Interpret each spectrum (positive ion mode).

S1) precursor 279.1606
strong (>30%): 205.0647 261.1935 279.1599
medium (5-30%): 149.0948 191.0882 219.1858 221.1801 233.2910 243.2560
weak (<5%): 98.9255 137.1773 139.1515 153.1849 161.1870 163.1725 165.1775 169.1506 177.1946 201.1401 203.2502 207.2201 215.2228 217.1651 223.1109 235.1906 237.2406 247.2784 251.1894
Ion formula C16H23O4+; adduct and structure open. A better scan would help confirm this. Some main peaks are unassigned, so the spectrum may be mixed. Elutes at 2.8 min.

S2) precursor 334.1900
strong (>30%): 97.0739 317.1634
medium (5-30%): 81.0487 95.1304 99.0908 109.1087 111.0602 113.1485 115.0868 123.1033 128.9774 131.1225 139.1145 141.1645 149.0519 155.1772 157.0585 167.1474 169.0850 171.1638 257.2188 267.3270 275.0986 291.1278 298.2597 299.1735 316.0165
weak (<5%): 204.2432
Neutral losses: NH3 to 317.1634. By mass alone: 141.1645 C10H21+, 115.0868 C5H11N2O+, 99.0908 C5H11N2+. Elutes at 2.8 min.

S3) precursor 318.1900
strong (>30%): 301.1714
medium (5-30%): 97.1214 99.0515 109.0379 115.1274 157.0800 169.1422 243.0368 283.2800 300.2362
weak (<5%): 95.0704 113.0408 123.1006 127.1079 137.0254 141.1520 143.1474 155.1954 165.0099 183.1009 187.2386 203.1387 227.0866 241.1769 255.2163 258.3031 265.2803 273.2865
Ion formula C15H28NO6+; adduct and structure open. A better scan would help confirm this. Some main peaks are unassigned, so the spectrum may be mixed. Elutes at 2.9 min.

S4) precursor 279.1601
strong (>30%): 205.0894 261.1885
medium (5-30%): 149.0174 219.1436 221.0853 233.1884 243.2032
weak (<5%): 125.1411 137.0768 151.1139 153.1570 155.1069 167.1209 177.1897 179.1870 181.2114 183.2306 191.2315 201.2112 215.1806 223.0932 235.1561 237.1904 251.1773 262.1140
Ion formula probably C16H23O4+. A better scan would help confirm this. Some main peaks are unassigned, so the spectrum may be mixed. Elutes at 3.0 min.

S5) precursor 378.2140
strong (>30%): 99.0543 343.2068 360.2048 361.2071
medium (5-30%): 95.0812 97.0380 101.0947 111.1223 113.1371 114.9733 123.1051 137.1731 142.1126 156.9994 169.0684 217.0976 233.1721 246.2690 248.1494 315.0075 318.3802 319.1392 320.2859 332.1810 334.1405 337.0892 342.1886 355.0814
Neutral losses: H2O to 360.2048, C3H9N to 319.1392. Elutes at 3.1 min.

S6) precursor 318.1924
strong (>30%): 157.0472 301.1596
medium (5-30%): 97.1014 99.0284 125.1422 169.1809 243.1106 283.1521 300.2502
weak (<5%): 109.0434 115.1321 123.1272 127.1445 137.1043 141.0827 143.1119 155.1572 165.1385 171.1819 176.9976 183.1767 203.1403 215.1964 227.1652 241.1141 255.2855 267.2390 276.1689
Ion formula C15H28NO6+; adduct and structure open. A better scan would help confirm this. Some main peaks are unassigned, so the spectrum may be mixed. Elutes at 3.1 min.

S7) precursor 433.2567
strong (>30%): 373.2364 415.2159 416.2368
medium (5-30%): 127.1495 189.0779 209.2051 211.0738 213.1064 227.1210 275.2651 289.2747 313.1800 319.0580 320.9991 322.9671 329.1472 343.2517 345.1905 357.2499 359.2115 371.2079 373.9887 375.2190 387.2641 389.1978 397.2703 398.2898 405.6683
Neutral losses: C2H4O2 to 373.2364. By mass alone: 127.1495 C9H19+. Elutes at 3.2 min.

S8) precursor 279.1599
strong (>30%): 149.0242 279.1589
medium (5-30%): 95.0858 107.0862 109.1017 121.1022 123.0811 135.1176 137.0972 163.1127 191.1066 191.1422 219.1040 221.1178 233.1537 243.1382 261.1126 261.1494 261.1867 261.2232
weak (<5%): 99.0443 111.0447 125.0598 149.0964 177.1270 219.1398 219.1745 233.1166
Ion C16H23O4+, likely [M+H]+ of C16H22O4; structure open. Elutes at 3.2 min.
Chance of each structure for C16H22O4 [M+H]+: Octyl hydrogen phthalate, CCCCCCCCOC(=O)c1ccccc1C(=O)O 0.12; Dibutyl phthalate, CCCCOC(=O)c1ccccc1C(=O)OCCCC 0.05; not listed 0.83
Annotated peaks: 95.0858: C7H11+; 99.0443: C5H7O2+; 107.0862: C8H11+; 109.1017: C8H13+; 111.0447: C6H7O2+; 121.1022: C9H13+; 123.0811: C8H11O+; 125.0598: C7H9O2+; 135.1176: C10H15+; 137.0972: C9H13O+; 149.0242: C8H5O3+; 149.0964: C10H13O+; 163.1127: C11H15O+; 177.1270: C12H17O+; 191.1066: C12H15O2+; 191.1422: C13H19O+; 219.1398: C14H19O2+; 221.1178: C13H17O3+; 233.1166: C14H17O3+; 233.1537: C15H21O2+; 243.1382: C16H19O2+; 261.1494: C16H21O3+; 279.1589: C16H23O4+ precursor

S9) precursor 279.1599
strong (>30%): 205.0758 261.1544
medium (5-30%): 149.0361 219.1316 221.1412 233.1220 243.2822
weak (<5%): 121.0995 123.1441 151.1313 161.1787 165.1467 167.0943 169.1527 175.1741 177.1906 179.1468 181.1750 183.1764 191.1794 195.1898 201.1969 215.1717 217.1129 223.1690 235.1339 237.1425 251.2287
Ion formula C16H23O4+; adduct and structure open. A better scan would help confirm this. Some main peaks are unassigned, so the spectrum may be mixed. Elutes at 3.2 min.

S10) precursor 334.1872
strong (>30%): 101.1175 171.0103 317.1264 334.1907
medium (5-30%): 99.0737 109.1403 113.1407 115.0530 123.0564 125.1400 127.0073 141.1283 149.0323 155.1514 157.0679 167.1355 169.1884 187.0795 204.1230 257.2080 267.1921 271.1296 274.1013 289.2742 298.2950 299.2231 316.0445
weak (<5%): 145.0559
Ion formula probably C15H28NO7+. A better scan would help confirm this. Some main peaks are unassigned, so the spectrum may be mixed. Elutes at 3.2 min.

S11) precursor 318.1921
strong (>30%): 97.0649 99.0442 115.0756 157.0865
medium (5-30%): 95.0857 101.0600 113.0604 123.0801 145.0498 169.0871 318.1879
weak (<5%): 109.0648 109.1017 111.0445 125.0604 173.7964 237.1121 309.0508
Ion C15H28NO6+, likely [M+NH4]+ of C15H24O6; structure open. A better scan would help confirm this. Elutes at 3.5 min.
Annotated peaks: 95.0857: C7H11+; 97.0649: C6H9O+; 99.0442: C5H7O2+; 101.0600: C5H9O2+; 109.0648: C7H9O+; 111.0445: C6H7O2+; 113.0604: C6H9O2+; 115.0756: C6H11O2+; 123.0801: C8H11O+; 145.0498: C6H9O4+; 157.0865: C8H13O3+; 169.0871: C9H13O3+; 318.1879: C15H28NO6+ precursor

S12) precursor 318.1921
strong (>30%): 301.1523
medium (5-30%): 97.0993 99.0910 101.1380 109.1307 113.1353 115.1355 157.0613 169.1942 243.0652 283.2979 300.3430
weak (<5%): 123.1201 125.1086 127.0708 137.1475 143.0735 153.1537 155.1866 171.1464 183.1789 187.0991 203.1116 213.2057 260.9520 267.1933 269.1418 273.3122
Ion formula C15H28NO6+; adduct and structure open. A better scan would help confirm this. Elutes at 3.5 min.

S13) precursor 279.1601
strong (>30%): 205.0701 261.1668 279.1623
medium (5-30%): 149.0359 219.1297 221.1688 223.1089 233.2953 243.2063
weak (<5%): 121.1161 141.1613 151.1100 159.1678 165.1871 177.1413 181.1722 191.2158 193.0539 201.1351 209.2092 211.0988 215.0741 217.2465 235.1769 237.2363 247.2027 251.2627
Ion formula C16H23O4+; adduct and structure open. A better scan would help confirm this. Some main peaks are unassigned, so the spectrum may be mixed. Elutes at 3.6 min.

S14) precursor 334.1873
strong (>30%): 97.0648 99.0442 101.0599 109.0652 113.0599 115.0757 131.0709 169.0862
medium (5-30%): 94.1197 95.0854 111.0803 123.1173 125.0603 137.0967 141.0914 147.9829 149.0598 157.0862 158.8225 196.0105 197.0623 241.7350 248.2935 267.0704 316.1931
Ion formula probably C15H28NO7+. A better scan would help confirm this. Elutes at 3.6 min.
Annotated peaks: 95.0854: C7H11+; 97.0648: C6H9O+; 99.0442: C5H7O2+; 101.0599: C5H9O2+; 109.0652: C7H9O+; 111.0803: C7H11O+; 113.0599: C6H9O2+; 115.0757: C6H11O2+; 123.1173: C9H15+; 125.0603: C7H9O2+; 131.0709: C6H11O3+; 137.0967: C9H13O+; 141.0914: C8H13O2+; 149.0598: C9H9O2+; 157.0862: C8H13O3+; 169.0862: C9H13O3+

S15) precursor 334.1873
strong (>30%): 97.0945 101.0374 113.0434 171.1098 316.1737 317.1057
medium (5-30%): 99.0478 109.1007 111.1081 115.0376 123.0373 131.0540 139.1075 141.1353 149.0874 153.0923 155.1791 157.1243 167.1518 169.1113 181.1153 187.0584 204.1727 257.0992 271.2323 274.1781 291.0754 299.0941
By mass alone: 155.1791 C11H23+. Elutes at 3.6 min.

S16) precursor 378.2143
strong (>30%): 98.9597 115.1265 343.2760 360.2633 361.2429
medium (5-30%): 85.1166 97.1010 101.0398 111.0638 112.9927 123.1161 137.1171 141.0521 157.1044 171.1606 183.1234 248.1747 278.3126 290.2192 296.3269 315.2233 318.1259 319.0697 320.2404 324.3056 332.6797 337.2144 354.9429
By mass alone: 101.0398 C8H5+, 97.1010 C7H13+. Elutes at 3.9 min.

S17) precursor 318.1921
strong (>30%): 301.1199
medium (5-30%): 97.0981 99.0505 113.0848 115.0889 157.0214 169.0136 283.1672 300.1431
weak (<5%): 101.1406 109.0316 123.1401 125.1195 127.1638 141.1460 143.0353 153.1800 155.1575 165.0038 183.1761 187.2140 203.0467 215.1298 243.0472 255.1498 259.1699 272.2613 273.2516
Ion formula C15H28NO6+; adduct and structure open. A better scan would help confirm this. Some main peaks are unassigned, so the spectrum may be mixed. Elutes at 4.0 min.

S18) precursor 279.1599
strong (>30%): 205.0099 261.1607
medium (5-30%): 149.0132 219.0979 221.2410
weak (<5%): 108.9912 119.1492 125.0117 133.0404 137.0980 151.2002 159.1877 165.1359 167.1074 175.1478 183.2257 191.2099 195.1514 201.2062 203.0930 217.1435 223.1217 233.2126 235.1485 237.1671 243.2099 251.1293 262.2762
Ion formula C16H23O4+; adduct and structure open. A better scan would help confirm this. Some main peaks are unassigned, so the spectrum may be mixed. Elutes at 4.0 min.

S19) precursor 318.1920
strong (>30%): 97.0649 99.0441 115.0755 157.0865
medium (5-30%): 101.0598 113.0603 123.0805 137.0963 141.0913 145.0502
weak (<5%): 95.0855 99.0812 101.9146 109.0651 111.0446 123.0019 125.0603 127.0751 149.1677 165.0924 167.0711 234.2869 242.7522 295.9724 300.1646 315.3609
Ion C15H28NO6+, likely [M+NH4]+ of C15H24O6; structure open. Elutes at 4.1 min.
Chance of each structure for C15H24O6 [M+NH4]+: CC=COC1C(C2COC(C)(C)O2)OC2OC(C)(C)OC21 0.11; not listed 0.89
Annotated peaks: 95.0855: C7H11+; 97.0649: C6H9O+; 99.0441: C5H7O2+; 101.0598: C5H9O2+; 111.0446: C6H7O2+; 113.0603: C6H9O2+; 115.0755: C6H11O2+; 123.0805: C8H11O+; 137.0963: C9H13O+; 141.0913: C8H13O2+; 145.0502: C6H9O4+; 157.0865: C8H13O3+

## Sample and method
Mass spectrometer: LTQ Velos ETD
Study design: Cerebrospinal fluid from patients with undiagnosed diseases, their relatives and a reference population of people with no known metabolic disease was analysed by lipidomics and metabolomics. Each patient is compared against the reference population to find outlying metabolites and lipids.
Method: LC-MS/MS lipidomics, positive mode
Run type: blank
Title: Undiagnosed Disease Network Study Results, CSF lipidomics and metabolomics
